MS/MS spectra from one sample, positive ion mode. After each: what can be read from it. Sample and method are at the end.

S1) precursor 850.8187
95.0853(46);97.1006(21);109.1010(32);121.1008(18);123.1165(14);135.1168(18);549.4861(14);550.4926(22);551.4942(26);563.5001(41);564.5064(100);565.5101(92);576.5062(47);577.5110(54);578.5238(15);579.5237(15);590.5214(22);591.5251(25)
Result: Ion formula probably C54H108NO5+. tR 21.0 min. CE 30.

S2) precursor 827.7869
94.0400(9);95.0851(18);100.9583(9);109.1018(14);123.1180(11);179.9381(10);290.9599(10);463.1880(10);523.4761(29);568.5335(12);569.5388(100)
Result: Low-mass fragments fit 95.0851 C7H11+, 94.0400 C4H4N3+. tR 21.0 min. CE 30.

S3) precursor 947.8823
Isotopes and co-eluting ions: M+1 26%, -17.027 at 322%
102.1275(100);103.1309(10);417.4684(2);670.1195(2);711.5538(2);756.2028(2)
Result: The ion is C60H116NO6+. What was isolated is the M+1 isotope of that ion. Confidence 0.90. tR 21.0 min. CE 30.

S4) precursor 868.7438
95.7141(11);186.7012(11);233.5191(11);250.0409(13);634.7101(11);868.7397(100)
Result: Ion formula probably C54H100NaO6+. What was isolated is the M+1 isotope of that ion. tR 21.0 min. CE 30.

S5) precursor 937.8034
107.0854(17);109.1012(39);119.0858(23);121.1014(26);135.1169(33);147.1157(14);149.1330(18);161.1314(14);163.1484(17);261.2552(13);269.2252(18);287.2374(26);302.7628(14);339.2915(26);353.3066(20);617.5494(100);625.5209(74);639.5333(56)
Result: Ion formula probably C60H106NO6+. What was isolated is the M+1 isotope of that ion. Confidence 0.88. tR 21.0 min. CE 30.

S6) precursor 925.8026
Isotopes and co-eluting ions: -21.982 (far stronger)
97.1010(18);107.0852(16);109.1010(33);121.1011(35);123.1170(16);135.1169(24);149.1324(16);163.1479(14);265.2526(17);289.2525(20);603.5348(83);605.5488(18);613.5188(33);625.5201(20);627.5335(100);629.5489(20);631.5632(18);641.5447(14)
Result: Ion formula probably C59H106NO6+. tR 21.0 min. CE 30.

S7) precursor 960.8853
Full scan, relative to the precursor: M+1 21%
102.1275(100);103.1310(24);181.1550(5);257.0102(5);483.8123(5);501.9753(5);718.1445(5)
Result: Ion formula probably C61H116NO6+. What was isolated is the M+2 isotope of that ion. Confidence 0.82. tR 21.0 min. CE 30.

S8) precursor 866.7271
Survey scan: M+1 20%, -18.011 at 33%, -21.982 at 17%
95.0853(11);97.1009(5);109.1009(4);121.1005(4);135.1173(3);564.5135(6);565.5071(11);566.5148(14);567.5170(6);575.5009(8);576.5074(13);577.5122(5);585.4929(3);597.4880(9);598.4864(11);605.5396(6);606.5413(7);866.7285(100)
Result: Ion formula probably C54H98NaO6+. What was isolated is the M+1 isotope of that ion. tR 21.0 min. CE 30.

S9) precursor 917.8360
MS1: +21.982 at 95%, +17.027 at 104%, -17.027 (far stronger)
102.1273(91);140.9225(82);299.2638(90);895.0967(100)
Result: The ion is C58H110NO6+. What was isolated is the M+1 isotope of that ion. tR 21.0 min. CE 30.

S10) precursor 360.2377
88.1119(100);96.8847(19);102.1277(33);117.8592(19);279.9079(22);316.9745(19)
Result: Ion formula probably C18H34NO6+. This scan alone may not settle the call. Confidence 0.71. tR 21.0 min. CE 30.
Peak formulas, by exact mass: 88.1119 C5H14N+; 102.1277 C6H16N+

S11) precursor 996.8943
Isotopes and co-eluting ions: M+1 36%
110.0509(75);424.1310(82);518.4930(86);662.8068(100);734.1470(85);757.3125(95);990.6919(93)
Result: Ion formula probably C64H118NO6+. This scan alone may not settle the call. Some main peaks are unassigned, so the spectrum may be mixed. tR 21.0 min. CE 30.

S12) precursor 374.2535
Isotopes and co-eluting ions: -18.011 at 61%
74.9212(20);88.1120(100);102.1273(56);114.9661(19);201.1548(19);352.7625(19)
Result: Ion formula probably C19H36NO6+. This scan alone may not settle the call. Confidence 0.83. tR 21.0 min. CE 30.
Peak formulas, by exact mass: 88.1120 C5H14N+; 102.1273 C6H16N+

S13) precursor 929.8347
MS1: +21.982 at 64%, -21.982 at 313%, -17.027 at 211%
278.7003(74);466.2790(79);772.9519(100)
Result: The ion is C59H110NO6+. What was isolated is the M+1 isotope of that ion. tR 21.0 min. CE 30.

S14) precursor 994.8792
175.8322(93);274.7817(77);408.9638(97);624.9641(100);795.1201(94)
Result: Ion formula probably C64H116NO6+. Some main peaks are unassigned, so the spectrum may be mixed. tR 21.0 min. CE 30.

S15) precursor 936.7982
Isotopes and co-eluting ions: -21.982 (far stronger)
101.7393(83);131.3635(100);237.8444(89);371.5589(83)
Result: Ion formula probably C60H106NO6+. This scan alone may not settle the call. Some main peaks are unassigned, so the spectrum may be mixed. tR 21.0 min. CE 30.

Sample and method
Organism: Caenorhabditis elegans
Acquired on: Thermo Orbitrap ID-X Tribrid
Genotype: osm-8(dr170) mutant
Material: whole worms (day 1 adults)
Method: positive mode lipidomics, C18
Time: day 1 adult
Medium: NGM plates with OP50, 51 mM NaCl
Sample metadata: sample source: C.Elegans tissue
Project: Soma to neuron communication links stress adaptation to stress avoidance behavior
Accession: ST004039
